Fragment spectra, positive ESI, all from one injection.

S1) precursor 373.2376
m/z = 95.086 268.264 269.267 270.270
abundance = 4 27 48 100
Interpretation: Best ion formula, uncertain: C23H33O4+. Some main peaks are unassigned, so the spectrum may be mixed. Elutes at 9.6 min.

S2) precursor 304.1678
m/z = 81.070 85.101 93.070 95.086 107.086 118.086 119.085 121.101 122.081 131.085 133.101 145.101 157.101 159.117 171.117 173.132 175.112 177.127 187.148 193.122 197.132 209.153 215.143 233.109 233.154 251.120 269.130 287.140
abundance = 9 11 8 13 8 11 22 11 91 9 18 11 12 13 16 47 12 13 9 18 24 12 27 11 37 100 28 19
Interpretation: Ranked ion formulas (unconfirmed): C14H27NO4P+, score 0.67. Under C14H27NO4P+: fragment formulas: 287.140 C14H24O4P+, 269.130 C14H22O3P+, 177.127 C12H17O+, 175.112 C12H15O+, 173.132 C13H17+, 171.117 C13H15+, 159.117 C12H15+, 157.101 C12H13+, 145.101 C11H13+, 133.101 C10H13+, 131.085 C10H11+, 121.101 C9H13+, 119.085 C9H11+, 107.086 C8H11+, 95.086 C7H11+, 93.070 C7H9+, 85.101 C6H13+, 81.070 C6H9+. Losses from the precursor: NH3 to 287.140, H2O + NH3 to 269.130. Elutes at 9.3 min.

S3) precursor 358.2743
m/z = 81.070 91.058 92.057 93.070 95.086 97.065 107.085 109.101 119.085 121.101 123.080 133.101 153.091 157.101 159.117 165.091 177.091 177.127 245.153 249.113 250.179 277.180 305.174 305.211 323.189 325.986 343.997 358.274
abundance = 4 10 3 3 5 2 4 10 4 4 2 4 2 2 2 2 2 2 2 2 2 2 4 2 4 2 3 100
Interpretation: Best ion formula, uncertain: C23H36NO2+. Estimated probability 0.60. Elutes at 8.4 min.
Peaks: m/z 81.070 C6H9+ | m/z 93.070 C7H9+ | m/z 95.086 C7H11+ | m/z 97.065 C6H9O+ | m/z 107.085 C8H11+ | m/z 109.101 C8H13+ | m/z 119.085 C9H11+ | m/z 121.101 C9H13+ | m/z 123.080 C8H11O+ | m/z 133.101 C10H13+ | m/z 153.091 C9H13O2+ | m/z 157.101 C12H13+ | m/z 159.117 C12H15+ (loss of C11H21NO2) | m/z 165.091 C10H13O2+ (loss of C13H23N) | m/z 177.091 C11H13O2+ (loss of C12H23N) | m/z 177.127 C12H17O+ (loss of C11H19NO) | m/z 245.153 C16H21O2+ (loss of C7H15N) | m/z 358.274 precursor

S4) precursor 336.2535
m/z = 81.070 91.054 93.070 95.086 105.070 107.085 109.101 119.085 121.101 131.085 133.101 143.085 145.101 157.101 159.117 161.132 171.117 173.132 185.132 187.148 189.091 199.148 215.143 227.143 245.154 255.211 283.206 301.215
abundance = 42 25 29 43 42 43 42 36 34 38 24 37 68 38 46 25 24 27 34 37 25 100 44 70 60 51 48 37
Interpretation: Composition C20H34NO3+; not identified further. Estimated probability 0.90. Elutes at 9.9 min.
Peaks: m/z 81.070 C6H9+ | m/z 91.054 C7H7+ | m/z 93.070 C7H9+ | m/z 95.086 C7H11+ | m/z 105.070 C8H9+ | m/z 107.085 C8H11+ | m/z 109.101 C8H13+ | m/z 119.085 C9H11+ | m/z 121.101 C9H13+ | m/z 131.085 C10H11+ | m/z 133.101 C10H13+ | m/z 143.085 C11H11+ (loss of C9H23NO3) | m/z 145.101 C11H13+ (loss of C9H21NO3) | m/z 157.101 C12H13+ (loss of C8H21NO3) | m/z 159.117 C12H15+ (loss of C8H19NO3) | m/z 161.132 C12H17+ (loss of C8H17NO3) | m/z 171.117 C13H15+ (loss of C7H19NO3) | m/z 173.132 C13H17+ (loss of C7H17NO3) | m/z 187.148 C14H19+ (loss of C6H15NO3) | m/z 255.211 C19H27+ (loss of CH7NO3) | m/z 283.206 C20H27O+ (loss of 2 H2O + NH3) | m/z 301.215 C20H29O2+ (loss of H2O + NH3)

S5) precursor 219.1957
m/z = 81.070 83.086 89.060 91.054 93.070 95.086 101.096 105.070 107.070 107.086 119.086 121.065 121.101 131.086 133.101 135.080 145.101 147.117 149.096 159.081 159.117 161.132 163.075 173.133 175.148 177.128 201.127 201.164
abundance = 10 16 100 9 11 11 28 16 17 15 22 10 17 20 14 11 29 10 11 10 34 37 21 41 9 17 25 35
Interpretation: Likely formula C12H26O3 ([M+H]+, ion C12H27O3+). Elutes at 10.0 min.

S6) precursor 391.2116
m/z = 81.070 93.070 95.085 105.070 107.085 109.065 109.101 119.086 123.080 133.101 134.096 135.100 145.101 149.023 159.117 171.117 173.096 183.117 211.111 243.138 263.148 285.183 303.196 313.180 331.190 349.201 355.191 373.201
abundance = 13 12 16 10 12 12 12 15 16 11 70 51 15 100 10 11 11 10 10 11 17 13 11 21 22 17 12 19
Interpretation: Likely formula C22H30O6 ([M+H]+, ion C22H31O6+). Estimated probability 0.84. Elutes at 8.1 min.
Peaks: m/z 81.070 C6H9+ | m/z 93.070 C7H9+ | m/z 95.085 C7H11+ | m/z 105.070 C8H9+ | m/z 107.085 C8H11+ | m/z 109.065 C7H9O+ | m/z 109.101 C8H13+ | m/z 119.086 C9H11+ | m/z 123.080 C8H11O+ | m/z 133.101 C10H13+ | m/z 145.101 C11H13+ | m/z 149.023 C8H5O3+ | m/z 159.117 C12H15+ | m/z 171.117 C13H15+ | m/z 173.096 C12H13O+ | m/z 183.117 C14H15+ | m/z 211.111 C15H15O+ (loss of C7H16O5) | m/z 243.138 C16H19O2+ (loss of C6H12O4) | m/z 263.148 C12H23O6+ (loss of C10H8) | m/z 303.196 C19H27O3+ (loss of C3H4O3) | m/z 313.180 C20H25O3+ (loss of C2H6O3) | m/z 331.190 C20H27O4+ (loss of C2H4O2) | m/z 349.201 C20H29O5+ (loss of C2H2O) | m/z 355.191 C22H27O4+ (loss of 2 H2O) | m/z 373.201 C22H29O5+ (loss of H2O)

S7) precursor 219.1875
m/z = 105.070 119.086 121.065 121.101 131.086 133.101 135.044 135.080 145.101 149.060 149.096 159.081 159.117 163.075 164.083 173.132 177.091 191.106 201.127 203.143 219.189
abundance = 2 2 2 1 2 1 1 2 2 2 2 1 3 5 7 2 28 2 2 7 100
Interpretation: Fragments with one fitting formula: 159.117 C12H15+, 145.101 C11H13+, 131.086 C10H11+, 119.086 C9H11+, 105.070 C8H9+. Elutes at 8.7 min.

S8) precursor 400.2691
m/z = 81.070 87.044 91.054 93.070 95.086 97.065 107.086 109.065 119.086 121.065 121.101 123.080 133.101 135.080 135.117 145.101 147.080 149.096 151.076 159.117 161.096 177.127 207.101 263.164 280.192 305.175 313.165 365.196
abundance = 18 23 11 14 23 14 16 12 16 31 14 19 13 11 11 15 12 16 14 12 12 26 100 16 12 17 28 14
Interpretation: Likely formula C21H34O6 ([M+NH4]+, ion C21H38NO6+). Estimated probability 0.84. Elutes at 8.9 min.
Peaks: m/z 81.070 C6H9+ | m/z 87.044 C4H7O2+ | m/z 91.054 C7H7+ | m/z 93.070 C7H9+ | m/z 95.086 C7H11+ | m/z 97.065 C6H9O+ | m/z 107.086 C8H11+ | m/z 109.065 C7H9O+ | m/z 119.086 C9H11+ | m/z 121.065 C8H9O+ | m/z 121.101 C9H13+ | m/z 123.080 C8H11O+ | m/z 133.101 C10H13+ | m/z 135.080 C9H11O+ | m/z 135.117 C10H15+ | m/z 145.101 C11H13+ | m/z 147.080 C10H11O+ | m/z 149.096 C10H13O+ | m/z 151.076 C9H11O2+ | m/z 159.117 C12H15+ | m/z 161.096 C11H13O+ | m/z 177.127 C12H17O+ | m/z 207.101 C12H15O3+ (loss of C9H23NO3) | m/z 305.175 C18H25O4+ (loss of C3H13NO2) | m/z 313.165 C16H25O6+ (loss of C5H13N)
Chance of each structure for C21H34O6 [M+NH4]+: COCCOCCOCCOC(=O)CCc1cc(C)c(O)c(C(C)(C)C)c1 0.53 | something else 0.47

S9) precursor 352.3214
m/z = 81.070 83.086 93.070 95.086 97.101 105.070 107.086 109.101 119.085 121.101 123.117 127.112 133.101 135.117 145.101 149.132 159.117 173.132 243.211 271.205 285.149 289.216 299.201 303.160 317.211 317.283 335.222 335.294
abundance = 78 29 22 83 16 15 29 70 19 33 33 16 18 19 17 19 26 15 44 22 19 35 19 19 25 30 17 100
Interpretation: A weak lead: FA 22:3, C22H38O2, [M+NH4]+. Estimated probability 0.52. Elutes at 9.9 min.
Peaks: m/z 81.070 C6H9+ | m/z 83.086 C6H11+ | m/z 93.070 C7H9+ | m/z 95.086 C7H11+ | m/z 97.101 C7H13+ | m/z 105.070 C8H9+ | m/z 107.086 C8H11+ | m/z 109.101 C8H13+ | m/z 119.085 C9H11+ | m/z 121.101 C9H13+ | m/z 123.117 C9H15+ | m/z 127.112 C8H15O+ | m/z 133.101 C10H13+ | m/z 135.117 C10H15+ | m/z 145.101 C11H13+ | m/z 149.132 C11H17+ | m/z 159.117 C12H15+ (loss of C10H27NO2) | m/z 173.132 C13H17+ (loss of C9H25NO2) | m/z 317.283 C22H37O+ (loss of H2O + NH3) | m/z 335.294 C22H39O2+ (loss of NH3)

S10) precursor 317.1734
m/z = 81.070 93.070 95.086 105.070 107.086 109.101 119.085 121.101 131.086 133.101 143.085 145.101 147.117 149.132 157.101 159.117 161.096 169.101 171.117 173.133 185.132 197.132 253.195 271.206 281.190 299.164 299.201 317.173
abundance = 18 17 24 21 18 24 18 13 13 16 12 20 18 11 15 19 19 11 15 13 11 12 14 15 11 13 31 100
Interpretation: Best ion formula, uncertain: C17H26NaO4+. This ion alone may not settle the call. Estimated probability 0.80. Elutes at 8.2 min.
Peaks: m/z 81.070 C6H9+ | m/z 93.070 C7H9+ | m/z 95.086 C7H11+ | m/z 105.070 C8H9+ | m/z 107.086 C8H11+ | m/z 109.101 C8H13+ | m/z 119.085 C9H11+ (loss of C8H15NaO4) | m/z 121.101 C9H13+ (loss of C8H13NaO4) | m/z 131.086 C10H11+ (loss of C7H15NaO4) | m/z 133.101 C10H13+ (loss of C7H13NaO4) | m/z 143.085 C11H11+ (loss of C6H15NaO4) | m/z 145.101 C11H13+ (loss of C6H13NaO4) | m/z 147.117 C11H15+ (loss of C6H11NaO4) | m/z 149.132 C11H17+ (loss of C6H9NaO4) | m/z 157.101 C12H13+ (loss of C5H13NaO4) | m/z 159.117 C12H15+ (loss of C5H11NaO4) | m/z 161.096 C11H13O+ (loss of C6H13NaO3) | m/z 169.101 C13H13+ (loss of C4H13NaO4) | m/z 171.117 C13H15+ (loss of C4H11NaO4) | m/z 173.133 C13H17+ (loss of C4H9NaO4) | m/z 185.132 C14H17+ (loss of C3H9NaO4) | m/z 197.132 C15H17+ (loss of C2H9NaO4) | m/z 317.173 precursor

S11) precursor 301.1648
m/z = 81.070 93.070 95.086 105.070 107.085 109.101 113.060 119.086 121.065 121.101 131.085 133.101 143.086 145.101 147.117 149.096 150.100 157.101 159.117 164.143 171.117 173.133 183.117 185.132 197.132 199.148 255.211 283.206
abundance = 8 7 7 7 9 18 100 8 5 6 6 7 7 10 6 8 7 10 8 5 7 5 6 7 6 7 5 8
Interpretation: Best ion formula, uncertain: C15H25O6+. Estimated probability 0.87. Elutes at 9.3 min.
Peaks: m/z 81.070 C6H9+ | m/z 93.070 C7H9+ | m/z 95.086 C7H11+ | m/z 105.070 C8H9+ (loss of C7H16O6) | m/z 107.085 C8H11+ (loss of C7H14O6) | m/z 109.101 C8H13+ (loss of C7H12O6) | m/z 113.060 C6H9O2+ (loss of C9H16O4) | m/z 119.086 C9H11+ (loss of C6H14O6) | m/z 121.065 C8H9O+ (loss of C7H16O5) | m/z 121.101 C9H13+ (loss of C6H12O6) | m/z 131.085 C10H11+ (loss of C5H14O6) | m/z 133.101 C10H13+ (loss of C5H12O6) | m/z 143.086 C11H11+ (loss of C4H14O6) | m/z 145.101 C11H13+ (loss of C4H12O6) | m/z 147.117 C11H15+ (loss of C4H10O6) | m/z 149.096 C10H13O+ (loss of C5H12O5) | m/z 157.101 C12H13+ (loss of C3H12O6) | m/z 159.117 C12H15+ (loss of C3H10O6) | m/z 171.117 C13H15+ (loss of C2H10O6) | m/z 173.133 C13H17+ (loss of C2H8O6) | m/z 183.117 C14H15+ (loss of CH10O6) | m/z 185.132 C14H17+ (loss of CH8O6)

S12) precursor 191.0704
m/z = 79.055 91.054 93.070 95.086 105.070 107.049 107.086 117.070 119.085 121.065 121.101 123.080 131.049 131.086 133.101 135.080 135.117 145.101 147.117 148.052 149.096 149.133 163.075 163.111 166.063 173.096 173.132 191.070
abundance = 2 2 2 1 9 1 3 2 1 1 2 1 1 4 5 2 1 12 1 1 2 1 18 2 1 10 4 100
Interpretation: Best ion formula, uncertain: C11H11O3+. This spectrum alone may not be enough to confirm it. Estimated probability 0.73. Elutes at 8.8 min.
Peaks: m/z 79.055 C6H7+ (loss of C5H4O3) | m/z 91.054 C7H7+ (loss of C4H4O3) | m/z 93.070 C7H9+ (loss of C4H2O3) | m/z 105.070 C8H9+ (loss of C3H2O3) | m/z 107.049 C7H7O+ (loss of C4H4O2) | m/z 107.086 C8H11+ (loss of C3O3) | m/z 117.070 C9H9+ (loss of C2H2O3) | m/z 119.085 C9H11+ (loss of C2O3) | m/z 121.065 C8H9O+ (loss of C3H2O2) | m/z 131.049 C9H7O+ (loss of C2H4O2) | m/z 135.080 C9H11O+ (loss of C2O2) | m/z 163.075 C10H11O2+ (loss of CO) | m/z 191.070 precursor

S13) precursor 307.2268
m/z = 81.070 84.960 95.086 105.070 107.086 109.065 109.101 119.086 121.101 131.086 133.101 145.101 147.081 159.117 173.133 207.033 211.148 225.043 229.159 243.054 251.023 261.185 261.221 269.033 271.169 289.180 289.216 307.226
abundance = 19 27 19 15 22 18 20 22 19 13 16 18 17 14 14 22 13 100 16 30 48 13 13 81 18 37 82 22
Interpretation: Composition C19H31O3+; not identified further. Estimated probability 0.99. Elutes at 9.0 min.
Peaks: m/z 81.070 C6H9+ | m/z 95.086 C7H11+ | m/z 105.070 C8H9+ | m/z 107.086 C8H11+ | m/z 109.065 C7H9O+ (loss of C12H22O2) | m/z 109.101 C8H13+ (loss of C11H18O3) | m/z 119.086 C9H11+ (loss of C10H20O3) | m/z 121.101 C9H13+ (loss of C10H18O3) | m/z 131.086 C10H11+ (loss of C9H20O3) | m/z 133.101 C10H13+ (loss of C9H18O3) | m/z 145.101 C11H13+ (loss of C8H18O3) | m/z 147.081 C10H11O+ (loss of C9H20O2) | m/z 159.117 C12H15+ (loss of C7H16O3) | m/z 173.133 C13H17+ (loss of C6H14O3) | m/z 211.148 C16H19+ (loss of C3H12O3) | m/z 229.159 C16H21O+ (loss of C3H10O2) | m/z 261.185 C17H25O2+ (loss of C2H6O) | m/z 261.221 C18H29O+ (loss of CH2O2) | m/z 289.216 C19H29O2+ (loss of H2O) | m/z 307.226 precursor

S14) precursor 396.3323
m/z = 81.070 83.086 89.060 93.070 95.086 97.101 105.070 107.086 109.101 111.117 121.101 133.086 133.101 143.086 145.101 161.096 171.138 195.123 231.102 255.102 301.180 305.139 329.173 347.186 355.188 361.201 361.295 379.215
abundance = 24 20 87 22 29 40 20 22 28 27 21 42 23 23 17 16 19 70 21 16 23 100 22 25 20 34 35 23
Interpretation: Best ion formula, uncertain: C20H46NO6+. This spectrum alone may not be enough to confirm it. Estimated probability 0.55. Elutes at 9.3 min.
Peaks: m/z 81.070 C6H9+ | m/z 83.086 C6H11+ | m/z 89.060 C4H9O2+ | m/z 93.070 C7H9+ | m/z 95.086 C7H11+ | m/z 97.101 C7H13+ | m/z 105.070 C8H9+ | m/z 107.086 C8H11+ | m/z 109.101 C8H13+ | m/z 111.117 C8H15+ | m/z 121.101 C9H13+ | m/z 133.086 C6H13O3+ | m/z 133.101 C10H13+ | m/z 143.086 C11H11+ | m/z 145.101 C11H13+ | m/z 161.096 C11H13O+ | m/z 171.138 C10H19O2+ | m/z 195.123 C8H19O5+ | m/z 361.295 C20H41O5+ (loss of H2O + NH3)
Chance of each structure for C20H42O6 [M+NH4]+: 2-[2-[2-[2-(2-decoxyethoxy)ethoxy]ethoxy]ethoxy]ethanol, CCCCCCCCCCOCCOCCOCCOCCOCCO 0.10 | something else 0.90

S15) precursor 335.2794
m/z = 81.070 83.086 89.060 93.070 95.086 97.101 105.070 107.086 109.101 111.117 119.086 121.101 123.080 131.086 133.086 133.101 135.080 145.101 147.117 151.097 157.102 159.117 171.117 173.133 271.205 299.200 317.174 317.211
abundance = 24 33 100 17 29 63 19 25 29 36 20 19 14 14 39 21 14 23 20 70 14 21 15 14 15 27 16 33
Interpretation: Likely formula C18H38O5 ([M+H]+, ion C18H39O5+). Estimated probability 0.97. Elutes at 9.2 min.
Peaks: m/z 81.070 C6H9+ | m/z 83.086 C6H11+ | m/z 93.070 C7H9+ | m/z 95.086 C7H11+ | m/z 97.101 C7H13+ | m/z 105.070 C8H9+ | m/z 107.086 C8H11+ | m/z 109.101 C8H13+ | m/z 111.117 C8H15+ | m/z 119.086 C9H11+ | m/z 121.101 C9H13+ | m/z 123.080 C8H11O+ | m/z 131.086 C10H11+ | m/z 133.101 C10H13+ | m/z 135.080 C9H11O+ | m/z 145.101 C11H13+ (loss of C7H26O5) | m/z 147.117 C11H15+ (loss of C7H24O5) | m/z 151.097 C6H15O4+ (loss of C12H24O) | m/z 159.117 C12H15+ (loss of C6H24O5) | m/z 173.133 C13H17+ (loss of C5H22O5)
Chance of each structure for C18H38O5 [M+H]+: 12-[2-[2-(2-hydroxyethoxy)ethoxy]ethoxy]dodecan-1-ol, OCCCCCCCCCCCCOCCOCCOCCO 0.10 | 1-[2-[2-(2-hydroxyethoxy)ethoxy]ethoxy]dodecan-2-ol, CCCCCCCCCCC(O)COCCOCCOCCO 0.08 | something else 0.82

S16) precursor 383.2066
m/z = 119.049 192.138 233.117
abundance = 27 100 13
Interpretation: Best ion formula, uncertain: C20H31O7+. This ion alone may not settle the call. Some main peaks are unassigned, so the spectrum may be mixed. Elutes at 8.0 min.

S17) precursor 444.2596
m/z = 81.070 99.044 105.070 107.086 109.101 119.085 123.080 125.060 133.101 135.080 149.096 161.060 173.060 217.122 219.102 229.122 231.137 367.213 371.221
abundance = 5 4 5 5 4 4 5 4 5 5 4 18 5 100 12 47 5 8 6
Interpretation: Ranked ion formulas (unconfirmed): C22H38NO8+, score 0.86. Top candidate: [M+NH4]+ of C22H34O8. Under C22H38NO8+: fragments: 231.137 C15H19O2+, 229.122 C15H17O2+, 219.102 C13H15O3+, 217.122 C14H17O2+, 173.060 C11H9O2+, 161.060 C10H9O2+, 149.096 C10H13O+, 135.080 C9H11O+, 133.101 C10H13+, 125.060 C7H9O2+, 123.080 C8H11O+, 119.085 C9H11+, 109.101 C8H13+, 107.086 C8H11+, 105.070 C8H9+, 99.044 C5H7O2+, 81.070 C6H9+. Elutes at 8.3 min.

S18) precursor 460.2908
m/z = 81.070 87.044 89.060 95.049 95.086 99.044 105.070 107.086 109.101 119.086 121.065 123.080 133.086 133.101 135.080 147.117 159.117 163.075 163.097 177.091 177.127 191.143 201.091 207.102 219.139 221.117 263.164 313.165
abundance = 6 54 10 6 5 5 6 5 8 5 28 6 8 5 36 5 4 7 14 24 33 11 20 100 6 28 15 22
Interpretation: Likely formula C23H38O8 ([M+NH4]+, ion C23H42NO8+). Estimated probability 0.81. Elutes at 9.0 min.
Peaks: m/z 81.070 C6H9+ | m/z 87.044 C4H7O2+ | m/z 89.060 C4H9O2+ | m/z 95.049 C6H7O+ | m/z 95.086 C7H11+ | m/z 99.044 C5H7O2+ | m/z 105.070 C8H9+ | m/z 107.086 C8H11+ | m/z 109.101 C8H13+ | m/z 119.086 C9H11+ | m/z 121.065 C8H9O+ | m/z 123.080 C8H11O+ | m/z 133.086 C6H13O3+ | m/z 133.101 C10H13+ | m/z 135.080 C9H11O+ | m/z 147.117 C11H15+ | m/z 159.117 C12H15+ | m/z 163.075 C10H11O2+ | m/z 163.097 C7H15O4+ | m/z 177.091 C11H13O2+ | m/z 177.127 C12H17O+ | m/z 191.143 C13H19O+ | m/z 201.091 C13H13O2+ | m/z 207.102 C12H15O3+ | m/z 219.139 C14H19O2+ | m/z 221.117 C13H17O3+ | m/z 313.165 C16H25O6+ (loss of C7H17NO2)

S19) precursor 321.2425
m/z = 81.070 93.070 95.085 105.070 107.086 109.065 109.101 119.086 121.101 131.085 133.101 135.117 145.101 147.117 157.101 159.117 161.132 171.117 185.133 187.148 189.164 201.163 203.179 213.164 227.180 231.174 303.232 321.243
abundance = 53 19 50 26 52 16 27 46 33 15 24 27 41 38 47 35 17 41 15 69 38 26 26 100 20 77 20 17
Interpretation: Likely formula C20H32O3 ([M+H]+, ion C20H33O3+). Estimated probability 0.80. Elutes at 8.6 min.
Peaks: m/z 81.070 C6H9+ | m/z 93.070 C7H9+ | m/z 95.085 C7H11+ | m/z 105.070 C8H9+ | m/z 107.086 C8H11+ | m/z 109.065 C7H9O+ | m/z 109.101 C8H13+ | m/z 119.086 C9H11+ | m/z 121.101 C9H13+ | m/z 131.085 C10H11+ (loss of C10H22O3) | m/z 133.101 C10H13+ (loss of C10H20O3) | m/z 135.117 C10H15+ (loss of C10H18O3) | m/z 145.101 C11H13+ (loss of C9H20O3) | m/z 147.117 C11H15+ (loss of C9H18O3) | m/z 157.101 C12H13+ (loss of C8H20O3) | m/z 159.117 C12H15+ (loss of C8H18O3) | m/z 161.132 C12H17+ (loss of C8H16O3) | m/z 171.117 C13H15+ (loss of C7H18O3) | m/z 187.148 C14H19+ (loss of C6H14O3) | m/z 189.164 C14H21+ (loss of C6H12O3) | m/z 201.163 C15H21+ (loss of C5H12O3) | m/z 203.179 C15H23+ (loss of C5H10O3) | m/z 227.180 C17H23+ (loss of C3H10O3) | m/z 231.174 C16H23O+ (loss of C4H10O2) | m/z 303.232 C20H31O2+ (loss of H2O) | m/z 321.243 precursor

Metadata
Source given for the study: environmental samples
Mass spectrometer: Q Exactive
Preparation in this study: DOM extracted from seawater by solid-phase extraction (PPL cartridges); analysed by LC-MS on a Q Exactive.
Run details: material: coral reef seawater dissolved organic matter; setting: coral reef; method: Q Exactive LC-MS; extract: solid-phase extraction (PPL)
Title: DOM - Curacao Coral Reef
Accession: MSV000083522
